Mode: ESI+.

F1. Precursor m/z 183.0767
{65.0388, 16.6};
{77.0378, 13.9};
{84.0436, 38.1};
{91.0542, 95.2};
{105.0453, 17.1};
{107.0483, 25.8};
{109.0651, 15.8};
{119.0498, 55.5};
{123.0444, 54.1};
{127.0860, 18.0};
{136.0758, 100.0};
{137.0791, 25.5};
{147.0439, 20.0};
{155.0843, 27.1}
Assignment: C8H11N2O3+; most likely C8H10N2O3 as [M+H]+. No structure assigned. (p = 0.75). RT 137 s.
Peak assignments: 127.0860 C6H11N2O+ loss of C2O2; 123.0444 C7H7O2+ loss of CH4N2O; 109.0651 C7H9O+ loss of CH2N2O2; 107.0483 C7H7O+ loss of CH4N2O2; 105.0453 C6H5N2+ loss of C2H6O3; 91.0542 C7H7+ loss of CH4N2O3; 84.0436 C4H6NO+ loss of C4H5NO2; 77.0378 C6H5+; 65.0388 C5H5+

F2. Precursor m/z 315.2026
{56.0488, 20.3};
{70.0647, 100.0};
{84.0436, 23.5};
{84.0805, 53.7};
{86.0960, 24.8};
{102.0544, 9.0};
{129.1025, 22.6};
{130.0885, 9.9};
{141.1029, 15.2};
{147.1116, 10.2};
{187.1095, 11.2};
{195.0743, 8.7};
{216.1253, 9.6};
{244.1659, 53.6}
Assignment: [M+H]+ of C14H26N4O4; a weak lead is alanylprolyllysine, CC(N)C(=O)N1CCCC1C(=O)NC(CCCCN)C(=O)O or something close to it. (p = 0.64). RT 137 s.
Peak assignments: 244.1659 C11H22N3O3+ loss of C3H5NO; 141.1029 C7H13N2O+; 129.1025 C6H13N2O+; 102.0544 C4H8NO2+; 86.0960 C5H12N+; 84.0805 C5H10N+; 84.0436 C4H6NO+; 70.0647 C4H8N+; 56.0488 C3H6N+

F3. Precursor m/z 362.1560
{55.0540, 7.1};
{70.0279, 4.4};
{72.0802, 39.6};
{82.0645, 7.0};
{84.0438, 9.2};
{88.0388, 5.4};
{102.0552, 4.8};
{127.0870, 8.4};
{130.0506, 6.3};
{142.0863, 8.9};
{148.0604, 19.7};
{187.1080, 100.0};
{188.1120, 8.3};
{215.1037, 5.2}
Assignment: [M+H]+ of C14H23N3O8; a weak lead is Asp-Val-Glu, CC(C)C(NC(=O)C(N)CC(=O)O)C(=O)NC(CCC(=O)O)C(=O)O or something close to it. Likely class: Polypeptides. (p = 0.53). RT 141 s.
Peak assignments: 215.1037 C9H15N2O4+; 187.1080 C8H15N2O3+; 148.0604 C5H10NO4+; 142.0863 C7H12NO2+; 130.0506 C5H8NO3+; 127.0870 C6H11N2O+; 102.0552 C4H8NO2+; 88.0388 C3H6NO2+; 84.0438 C4H6NO+; 82.0645 C5H8N+; 72.0802 C4H10N+; 70.0279 C3H4NO+; 55.0540 C4H7+
Ranked candidates for C14H23N3O8 [M+H]+: Asp-Val-Glu, CC(C)C(NC(=O)C(N)CC(=O)O)C(=O)NC(CCC(=O)O)C(=O)O: 0.42; Val-Asp-Glu, CC(C)C(N)C(=O)NC(CC(=O)O)C(=O)NC(CCC(=O)O)C(=O)O: 0.07; other: 0.51

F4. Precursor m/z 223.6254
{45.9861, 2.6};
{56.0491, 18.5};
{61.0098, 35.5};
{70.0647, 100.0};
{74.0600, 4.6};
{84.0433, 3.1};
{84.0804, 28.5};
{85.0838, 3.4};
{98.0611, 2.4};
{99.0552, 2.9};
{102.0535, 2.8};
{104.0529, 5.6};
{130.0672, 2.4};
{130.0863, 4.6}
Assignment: No confident formula. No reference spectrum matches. RT 131 s.

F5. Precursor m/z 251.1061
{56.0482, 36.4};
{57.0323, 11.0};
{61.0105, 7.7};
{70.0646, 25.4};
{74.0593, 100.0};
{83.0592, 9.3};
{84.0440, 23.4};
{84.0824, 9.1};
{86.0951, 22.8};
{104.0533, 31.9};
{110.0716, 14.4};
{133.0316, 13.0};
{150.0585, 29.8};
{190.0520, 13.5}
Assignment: [M+H]+ of C9H18N2O4S; probably Thr-Met, CSCCC(NC(=O)C(N)C(C)O)C(=O)O or a near isomer. Likely class: Carboxylic acids and derivatives. (p = 0.71). RT 140 s.
Peak assignments: 150.0585 C5H12NO2S+; 133.0316 C5H9O2S+; 104.0533 C4H10NS+; 84.0440 C4H6NO+; 74.0593 C3H8NO+; 70.0646 C4H8N+; 61.0105 C2H5S+
Ranked candidates for C9H18N2O4S [M+H]+: Thr-Met, CSCCC(NC(=O)C(N)C(C)O)C(=O)O: 0.71; other: 0.29

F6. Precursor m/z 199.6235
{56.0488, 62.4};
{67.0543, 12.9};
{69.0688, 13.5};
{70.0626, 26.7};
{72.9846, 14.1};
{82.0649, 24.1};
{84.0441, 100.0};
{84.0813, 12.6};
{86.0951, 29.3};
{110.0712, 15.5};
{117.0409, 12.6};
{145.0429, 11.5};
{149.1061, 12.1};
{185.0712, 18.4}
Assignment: No confident formula. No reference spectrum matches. RT 134 s.

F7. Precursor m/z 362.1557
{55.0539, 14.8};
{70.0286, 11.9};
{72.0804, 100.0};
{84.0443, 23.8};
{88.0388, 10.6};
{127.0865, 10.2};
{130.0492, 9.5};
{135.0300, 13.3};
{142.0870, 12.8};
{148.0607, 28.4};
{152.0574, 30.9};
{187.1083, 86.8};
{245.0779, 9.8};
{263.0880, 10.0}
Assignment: [M+H]+ of C14H23N3O8; a weak lead is Asp-Val-Glu, CC(C)C(NC(=O)C(N)CC(=O)O)C(=O)NC(CCC(=O)O)C(=O)O or something close to it. Likely class: Polypeptides. (p = 0.52). RT 139 s.
Peak assignments: 263.0880 C9H15N2O7+ loss of C5H9NO; 245.0779 C9H13N2O6+; 187.1083 C8H15N2O3+; 152.0574 C7H8N2O2+•; 148.0607 C5H10NO4+; 142.0870 C7H12NO2+; 130.0492 C5H8NO3+; 127.0865 C6H11N2O+; 88.0388 C3H6NO2+; 84.0443 C4H6NO+; 72.0804 C4H10N+; 70.0286 C3H4NO+; 55.0539 C4H7+
Ranked candidates for C14H23N3O8 [M+H]+: Asp-Val-Glu, CC(C)C(NC(=O)C(N)CC(=O)O)C(=O)NC(CCC(=O)O)C(=O)O: 0.42; Val-Asp-Glu, CC(C)C(N)C(=O)NC(CC(=O)O)C(=O)NC(CCC(=O)O)C(=O)O: 0.07; other: 0.51

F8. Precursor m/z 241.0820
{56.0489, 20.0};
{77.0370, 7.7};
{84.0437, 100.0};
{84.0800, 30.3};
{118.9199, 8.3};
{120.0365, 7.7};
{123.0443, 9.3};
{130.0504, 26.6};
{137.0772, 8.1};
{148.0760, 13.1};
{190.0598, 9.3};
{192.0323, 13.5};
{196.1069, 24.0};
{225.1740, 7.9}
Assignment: Ion formula probably C10H13N2O5+. Likely class: Carboxylic acids and derivatives. (p = 0.59). RT 136 s.
Peak assignments: 148.0760 C9H10NO+ loss of CH3NO4; 130.0504 C5H8NO3+; 123.0443 C7H7O2+; 84.0800 C5H10N+; 84.0437 C4H6NO+; 56.0489 C3H6N+

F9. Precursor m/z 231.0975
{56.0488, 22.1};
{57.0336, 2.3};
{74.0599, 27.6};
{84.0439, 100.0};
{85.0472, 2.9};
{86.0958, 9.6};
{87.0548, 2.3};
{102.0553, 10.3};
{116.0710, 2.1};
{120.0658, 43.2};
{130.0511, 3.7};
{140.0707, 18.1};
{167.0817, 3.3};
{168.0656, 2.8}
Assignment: [M+H-H2O]+ of C9H16N2O6; a weak lead is Glu-Thr, CC(O)C(NC(=O)C(N)CCC(=O)O)C(=O)O or something close to it. Likely class: Carboxylic acids and derivatives. (p = 0.60). RT 133 s.
Peak assignments: 140.0707 C7H10NO2+ loss of C2H5NO3; 120.0658 C4H10NO3+; 102.0553 C4H8NO2+; 86.0958 C5H12N+; 84.0439 C4H6NO+; 74.0599 C3H8NO+; 56.0488 C3H6N+
Ranked candidates: CC(O)C(NC(=O)C1CCC(=O)N1)C(=O)O as [M+H]+: 0.25; Glu-Thr, CC(O)C(NC(=O)C(N)CCC(=O)O)C(=O)O as [M+H-H2O]+: 0.20; gamma-glutamylthreonine, CC(O)C(NC(=O)CCC(N)C(=O)O)C(=O)O as [M+H-H2O]+: 0.04; other: 0.51

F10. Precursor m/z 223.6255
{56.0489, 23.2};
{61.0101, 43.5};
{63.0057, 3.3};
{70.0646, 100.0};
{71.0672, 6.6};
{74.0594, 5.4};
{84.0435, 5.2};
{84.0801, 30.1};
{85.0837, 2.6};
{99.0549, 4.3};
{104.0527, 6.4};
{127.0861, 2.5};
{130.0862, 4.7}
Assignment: No confident formula. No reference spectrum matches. RT 136 s.

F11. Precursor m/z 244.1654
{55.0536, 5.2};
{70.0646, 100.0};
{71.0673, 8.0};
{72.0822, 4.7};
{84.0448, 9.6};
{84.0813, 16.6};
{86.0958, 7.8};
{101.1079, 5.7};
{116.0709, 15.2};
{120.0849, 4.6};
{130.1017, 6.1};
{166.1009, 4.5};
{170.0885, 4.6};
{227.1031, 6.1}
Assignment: Ion formula probably C11H22N3O3+. Likely class: Carboxylic acids and derivatives. May be an in-source fragment. (p = 0.82). RT 137 s.
Peak assignments: 116.0709 C5H10NO2+; 101.1079 C5H13N2+; 86.0958 C5H12N+; 84.0813 C5H10N+; 84.0448 C4H6NO+; 70.0646 C4H8N+; 55.0536 C4H7+

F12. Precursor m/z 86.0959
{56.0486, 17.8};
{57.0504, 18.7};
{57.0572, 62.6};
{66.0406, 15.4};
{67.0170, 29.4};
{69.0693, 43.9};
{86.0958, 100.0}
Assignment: Losses from the precursor: NH3 to 69.0693. Small ions: 69.0693 C5H9+. No confident formula. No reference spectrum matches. RT 136 s.

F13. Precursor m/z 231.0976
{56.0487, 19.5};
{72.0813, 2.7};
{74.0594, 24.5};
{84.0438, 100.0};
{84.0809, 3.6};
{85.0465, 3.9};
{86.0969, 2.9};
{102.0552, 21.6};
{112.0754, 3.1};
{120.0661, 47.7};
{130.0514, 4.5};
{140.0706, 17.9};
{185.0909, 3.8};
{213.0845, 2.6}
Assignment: [M+H-H2O]+ of C9H16N2O6; a weak lead is Glu-Thr, CC(O)C(NC(=O)C(N)CCC(=O)O)C(=O)O or something close to it. Likely class: Carboxylic acids and derivatives. (p = 0.60). RT 129 s.
Peak assignments: 140.0706 C7H10NO2+ loss of C2H5NO3; 120.0661 C4H10NO3+; 102.0552 C4H8NO2+; 84.0438 C4H6NO+; 74.0594 C3H8NO+; 56.0487 C3H6N+
Ranked candidates: CC(O)C(NC(=O)C1CCC(=O)N1)C(=O)O as [M+H]+: 0.25; Glu-Thr, CC(O)C(NC(=O)C(N)CCC(=O)O)C(=O)O as [M+H-H2O]+: 0.20; gamma-glutamylthreonine, CC(O)C(NC(=O)CCC(N)C(=O)O)C(=O)O as [M+H-H2O]+: 0.04; other: 0.51

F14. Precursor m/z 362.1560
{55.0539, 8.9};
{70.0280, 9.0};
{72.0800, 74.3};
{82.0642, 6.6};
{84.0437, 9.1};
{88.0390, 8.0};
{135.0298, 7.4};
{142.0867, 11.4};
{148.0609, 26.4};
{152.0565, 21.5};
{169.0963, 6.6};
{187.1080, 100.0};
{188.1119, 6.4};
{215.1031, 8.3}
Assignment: [M+H]+ of C14H23N3O8; a weak lead is Asp-Val-Glu, CC(C)C(NC(=O)C(N)CC(=O)O)C(=O)NC(CCC(=O)O)C(=O)O or something close to it. Likely class: Polypeptides. (p = 0.53). RT 140 s.
Peak assignments: 215.1031 C9H15N2O4+; 187.1080 C8H15N2O3+; 169.0963 C8H13N2O2+; 148.0609 C5H10NO4+; 142.0867 C7H12NO2+; 135.0298 C4H7O5+; 88.0390 C3H6NO2+; 84.0437 C4H6NO+; 82.0642 C5H8N+; 72.0800 C4H10N+; 70.0280 C3H4NO+; 55.0539 C4H7+
Ranked candidates for C14H23N3O8 [M+H]+: Asp-Val-Glu, CC(C)C(NC(=O)C(N)CC(=O)O)C(=O)NC(CCC(=O)O)C(=O)O: 0.42; Val-Asp-Glu, CC(C)C(N)C(=O)NC(CC(=O)O)C(=O)NC(CCC(=O)O)C(=O)O: 0.07; other: 0.51

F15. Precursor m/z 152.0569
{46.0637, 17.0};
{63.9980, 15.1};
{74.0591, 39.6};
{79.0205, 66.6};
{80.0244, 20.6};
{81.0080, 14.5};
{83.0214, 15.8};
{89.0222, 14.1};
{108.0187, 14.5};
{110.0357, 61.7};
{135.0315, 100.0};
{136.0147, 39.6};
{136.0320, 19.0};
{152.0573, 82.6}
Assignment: Ion formula C5H6N5O+; adduct and structure open. RT 133 s.

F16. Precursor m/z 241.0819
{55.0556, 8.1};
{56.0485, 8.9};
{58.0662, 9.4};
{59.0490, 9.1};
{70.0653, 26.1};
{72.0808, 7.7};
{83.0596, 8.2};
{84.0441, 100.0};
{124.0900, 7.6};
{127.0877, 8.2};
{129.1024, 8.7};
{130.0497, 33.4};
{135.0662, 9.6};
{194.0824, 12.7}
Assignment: Ion formula probably C10H13N2O5+. Likely class: Carboxylic acids and derivatives. (p = 0.90). RT 136 s.
Peak assignments: 130.0497 C5H8NO3+; 127.0877 C6H11N2O+; 84.0441 C4H6NO+; 83.0596 C4H7N2+; 72.0808 C4H10N+; 70.0653 C4H8N+; 59.0490 C3H7O+; 58.0662 C3H8N+

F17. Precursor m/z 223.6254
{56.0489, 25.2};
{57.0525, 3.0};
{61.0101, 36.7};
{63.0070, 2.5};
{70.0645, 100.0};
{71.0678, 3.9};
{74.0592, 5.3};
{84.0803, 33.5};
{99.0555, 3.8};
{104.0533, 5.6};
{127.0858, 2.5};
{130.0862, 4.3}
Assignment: No confident formula. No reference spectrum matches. RT 137 s.

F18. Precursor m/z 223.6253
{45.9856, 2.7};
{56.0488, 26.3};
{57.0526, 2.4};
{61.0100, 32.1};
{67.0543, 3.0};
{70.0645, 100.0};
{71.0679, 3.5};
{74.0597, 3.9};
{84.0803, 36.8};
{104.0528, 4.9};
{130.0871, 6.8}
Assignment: No confident formula. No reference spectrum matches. RT 132 s.

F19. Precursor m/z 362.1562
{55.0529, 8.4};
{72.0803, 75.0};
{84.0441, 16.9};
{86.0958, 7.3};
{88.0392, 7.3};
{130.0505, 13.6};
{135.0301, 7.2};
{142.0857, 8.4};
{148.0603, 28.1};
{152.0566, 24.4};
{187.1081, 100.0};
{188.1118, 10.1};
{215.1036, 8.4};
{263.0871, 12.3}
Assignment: [M+H]+ of C14H23N3O8; a weak lead is Asp-Val-Glu, CC(C)C(NC(=O)C(N)CC(=O)O)C(=O)NC(CCC(=O)O)C(=O)O or something close to it. Likely class: Polypeptides. (p = 0.53). RT 139 s.
Peak assignments: 263.0871 C9H15N2O7+ loss of C5H9NO; 215.1036 C9H15N2O4+; 187.1081 C8H15N2O3+; 148.0603 C5H10NO4+; 142.0857 C7H12NO2+; 130.0505 C5H8NO3+; 88.0392 C3H6NO2+; 86.0958 C5H12N+; 84.0441 C4H6NO+; 72.0803 C4H10N+
Ranked candidates for C14H23N3O8 [M+H]+: Asp-Val-Glu, CC(C)C(NC(=O)C(N)CC(=O)O)C(=O)NC(CCC(=O)O)C(=O)O: 0.42; Val-Asp-Glu, CC(C)C(N)C(=O)NC(CC(=O)O)C(=O)NC(CCC(=O)O)C(=O)O: 0.07; other: 0.51

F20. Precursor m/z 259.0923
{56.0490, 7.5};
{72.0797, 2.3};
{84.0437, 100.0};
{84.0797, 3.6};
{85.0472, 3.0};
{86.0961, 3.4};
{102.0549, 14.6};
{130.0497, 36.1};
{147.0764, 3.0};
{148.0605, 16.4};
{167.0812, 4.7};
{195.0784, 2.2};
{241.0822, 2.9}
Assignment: [M+H-H2O]+ of C10H16N2O7; a weak lead is Glu-glu, NC(CCC(=O)O)C(=O)NC(CCC(=O)O)C(=O)O or something close to it. Likely class: Carboxylic acids and derivatives. (p = 0.53). RT 137 s.
Peak assignments: 167.0812 C8H11N2O2+ loss of C2H4O4; 148.0605 C5H10NO4+; 130.0497 C5H8NO3+; 102.0549 C4H8NO2+; 84.0437 C4H6NO+; 56.0490 C3H6N+
Ranked candidates: Glu-glu, NC(CCC(=O)O)C(=O)NC(CCC(=O)O)C(=O)O as [M+H-H2O]+: 0.53; PyroGlu-Glu, O=C(O)CCC(NC(=O)C1CCC(=O)N1)C(=O)O as [M+H]+: 0.17; .gamma.-Glutamyl-L-glutamic Acid, NC(CCC(=O)NC(CCC(=O)O)C(=O)O)C(=O)O as [M+H-H2O]+: 0.08; other: 0.22

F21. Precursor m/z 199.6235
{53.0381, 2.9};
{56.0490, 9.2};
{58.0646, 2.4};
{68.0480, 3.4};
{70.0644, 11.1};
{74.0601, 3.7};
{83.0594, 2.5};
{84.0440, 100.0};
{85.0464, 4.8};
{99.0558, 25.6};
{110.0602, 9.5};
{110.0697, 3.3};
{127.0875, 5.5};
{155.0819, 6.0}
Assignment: No confident formula. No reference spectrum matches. RT 137 s.

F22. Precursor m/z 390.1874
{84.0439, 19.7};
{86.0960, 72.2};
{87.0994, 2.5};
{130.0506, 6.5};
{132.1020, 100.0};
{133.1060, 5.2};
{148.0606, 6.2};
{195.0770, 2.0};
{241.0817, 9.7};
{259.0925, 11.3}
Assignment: [M+H]+ of C16H27N3O8; a weak lead is Glu-Glu-Ile, CCC(C)C(NC(=O)C(CCC(=O)O)NC(=O)C(N)CCC(=O)O)C(=O)O or something close to it. (p = 0.50). RT 134 s.
Peak assignments: 259.0925 C10H15N2O6+; 241.0817 C10H13N2O5+; 148.0606 C5H10NO4+; 132.1020 C6H14NO2+; 130.0506 C5H8NO3+; 86.0960 C5H12N+; 84.0439 C4H6NO+
Ranked candidates for C16H27N3O8 [M+H]+: Glu-Glu-Ile, CCC(C)C(NC(=O)C(CCC(=O)O)NC(=O)C(N)CCC(=O)O)C(=O)O: 0.30; Glu-Glu-Leu, CC(C)CC(NC(=O)C(CCC(=O)O)NC(=O)C(N)CCC(=O)O)C(=O)O: 0.10; Glu-Ile-Glu, CCC(C)C(NC(=O)C(N)CCC(=O)O)C(=O)NC(CCC(=O)O)C(=O)O: 0.03; other: 0.57

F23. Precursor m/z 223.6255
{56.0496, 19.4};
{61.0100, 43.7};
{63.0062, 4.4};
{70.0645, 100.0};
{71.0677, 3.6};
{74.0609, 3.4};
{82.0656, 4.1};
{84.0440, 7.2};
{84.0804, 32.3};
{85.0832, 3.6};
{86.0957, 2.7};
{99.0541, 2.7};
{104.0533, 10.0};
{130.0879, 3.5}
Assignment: No confident formula. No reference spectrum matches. RT 131 s.

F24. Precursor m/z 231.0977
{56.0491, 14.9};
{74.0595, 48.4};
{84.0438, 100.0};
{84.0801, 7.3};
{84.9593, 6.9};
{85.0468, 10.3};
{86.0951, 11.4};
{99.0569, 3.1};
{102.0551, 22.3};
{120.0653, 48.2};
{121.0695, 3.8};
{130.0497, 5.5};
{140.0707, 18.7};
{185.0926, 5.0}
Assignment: [M+H-H2O]+ of C9H16N2O6; a weak lead is Glu-Thr, CC(O)C(NC(=O)C(N)CCC(=O)O)C(=O)O or something close to it. Likely class: Carboxylic acids and derivatives. (p = 0.59). RT 133 s.
Peak assignments: 185.0926 C8H13N2O3+ loss of CH2O2; 140.0707 C7H10NO2+ loss of C2H5NO3; 130.0497 C5H8NO3+; 120.0653 C4H10NO3+; 102.0551 C4H8NO2+; 84.0801 C5H10N+; 84.0438 C4H6NO+; 74.0595 C3H8NO+; 56.0491 C3H6N+
Ranked candidates: CC(O)C(NC(=O)C1CCC(=O)N1)C(=O)O as [M+H]+: 0.25; Glu-Thr, CC(O)C(NC(=O)C(N)CCC(=O)O)C(=O)O as [M+H-H2O]+: 0.20; gamma-glutamylthreonine, CC(O)C(NC(=O)CCC(N)C(=O)O)C(=O)O as [M+H-H2O]+: 0.04; other: 0.51

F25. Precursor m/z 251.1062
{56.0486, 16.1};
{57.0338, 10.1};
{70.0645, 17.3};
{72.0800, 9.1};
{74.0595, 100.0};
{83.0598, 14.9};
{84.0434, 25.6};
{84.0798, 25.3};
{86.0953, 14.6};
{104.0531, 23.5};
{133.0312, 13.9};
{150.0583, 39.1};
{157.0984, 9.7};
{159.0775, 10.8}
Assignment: [M+H]+ of C9H18N2O4S; probably Thr-Met, CSCCC(NC(=O)C(N)C(C)O)C(=O)O or a near isomer. Likely class: Carboxylic acids and derivatives. (p = 0.75). RT 141 s.
Peak assignments: 159.0775 C6H11N2O3+ loss of C3H8OS; 150.0583 C5H12NO2S+; 133.0312 C5H9O2S+; 104.0531 C4H10NS+; 83.0598 C4H7N2+; 74.0595 C3H8NO+; 72.0800 C4H10N+; 70.0645 C4H8N+; 57.0338 C3H5O+; 56.0486 C3H6N+
Ranked candidates for C9H18N2O4S [M+H]+: Thr-Met, CSCCC(NC(=O)C(N)C(C)O)C(=O)O: 0.43; CSCCC(NC(=O)C(N)CCO)C(=O)O (in silico): 0.04; other: 0.53

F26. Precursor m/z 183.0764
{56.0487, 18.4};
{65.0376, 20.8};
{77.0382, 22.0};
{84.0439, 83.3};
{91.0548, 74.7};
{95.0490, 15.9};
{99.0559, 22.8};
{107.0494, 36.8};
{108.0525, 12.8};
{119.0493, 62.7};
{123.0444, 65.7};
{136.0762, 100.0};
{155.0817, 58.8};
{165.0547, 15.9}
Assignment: C8H11N2O3+; most likely C8H10N2O3 as [M+H]+. No structure assigned. (p = 0.74). RT 138 s.
Peak assignments: 155.0817 C7H11N2O2+ loss of CO; 123.0444 C7H7O2+ loss of CH4N2O; 107.0494 C7H7O+ loss of CH4N2O2; 99.0559 C4H7N2O+ loss of C4H4O2; 95.0490 C6H7O+ loss of C2H4N2O2; 91.0548 C7H7+ loss of CH4N2O3; 84.0439 C4H6NO+ loss of C4H5NO2; 77.0382 C6H5+; 65.0376 C5H5+; 56.0487 C3H6N+

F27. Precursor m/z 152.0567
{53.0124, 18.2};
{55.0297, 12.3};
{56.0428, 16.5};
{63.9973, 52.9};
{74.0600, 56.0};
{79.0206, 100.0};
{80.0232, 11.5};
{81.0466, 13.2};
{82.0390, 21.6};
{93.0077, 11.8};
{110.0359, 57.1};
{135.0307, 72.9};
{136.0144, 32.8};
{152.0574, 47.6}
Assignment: Ion formula C5H6N5O+; adduct and structure open. This scan alone may not settle the call. RT 134 s.

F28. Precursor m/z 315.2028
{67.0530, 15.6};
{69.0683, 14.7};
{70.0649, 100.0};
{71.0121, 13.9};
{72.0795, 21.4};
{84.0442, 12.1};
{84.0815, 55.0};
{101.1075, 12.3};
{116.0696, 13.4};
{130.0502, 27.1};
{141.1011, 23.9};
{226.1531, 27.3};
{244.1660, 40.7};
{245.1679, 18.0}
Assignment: [M+H]+ of C14H26N4O4; a weak lead is alanylprolyllysine, CC(N)C(=O)N1CCCC1C(=O)NC(CCCCN)C(=O)O or something close to it. (p = 0.58). RT 136 s.
Peak assignments: 244.1660 C11H22N3O3+ loss of C3H5NO; 130.0502 C5H8NO3+; 101.1075 C5H13N2+; 84.0815 C5H10N+; 84.0442 C4H6NO+; 71.0121 C3H3O2+; 70.0649 C4H8N+
Ranked candidates for C14H26N4O4 [M+H]+: prolylalanyllysine, CC(NC(=O)C1CCCN1)C(=O)NC(CCCCN)C(=O)O: 0.14; Pro-Lys-Ala, CC(NC(=O)C(CCCCN)NC(=O)C1CCCN1)C(=O)O: 0.12; alanylprolyllysine, CC(N)C(=O)N1CCCC1C(=O)NC(CCCCN)C(=O)O: 0.06; Lys-Pro-Ala, CC(NC(=O)C1CCCN1C(=O)C(N)CCCCN)C(=O)O: 0.04; Lys-Ala-Pro, CC(NC(=O)C(N)CCCCN)C(=O)N1CCCC1C(=O)O: 0.03; other: 0.61

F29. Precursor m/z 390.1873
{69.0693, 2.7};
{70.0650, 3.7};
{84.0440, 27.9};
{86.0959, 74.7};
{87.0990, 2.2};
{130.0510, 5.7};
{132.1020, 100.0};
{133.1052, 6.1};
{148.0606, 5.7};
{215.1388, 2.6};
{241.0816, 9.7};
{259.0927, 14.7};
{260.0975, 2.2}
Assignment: [M+H]+ of C16H27N3O8; a weak lead is Glu-Glu-Ile, CCC(C)C(NC(=O)C(CCC(=O)O)NC(=O)C(N)CCC(=O)O)C(=O)O or something close to it. (p = 0.50). RT 134 s.
Peak assignments: 259.0927 C10H15N2O6+; 241.0816 C10H13N2O5+; 148.0606 C5H10NO4+; 132.1020 C6H14NO2+; 86.0959 C5H12N+; 84.0440 C4H6NO+
Ranked candidates for C16H27N3O8 [M+H]+: Glu-Glu-Ile, CCC(C)C(NC(=O)C(CCC(=O)O)NC(=O)C(N)CCC(=O)O)C(=O)O: 0.30; Glu-Glu-Leu, CC(C)CC(NC(=O)C(CCC(=O)O)NC(=O)C(N)CCC(=O)O)C(=O)O: 0.10; Glu-Ile-Glu, CCC(C)C(NC(=O)C(N)CCC(=O)O)C(=O)NC(CCC(=O)O)C(=O)O: 0.03; other: 0.57

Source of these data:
Source: Pseudomonas aeruginosa
Mass spectrometer: timsTOF Pro
Sample metadata: strain: isolate ESP046; extract: methanol; time: grown to OD600 about 2; medium: LB medium; method: reversed-phase C18 LC-MS, ESI positive, timsTOF Pro; material: bacterial cell pellet
Study: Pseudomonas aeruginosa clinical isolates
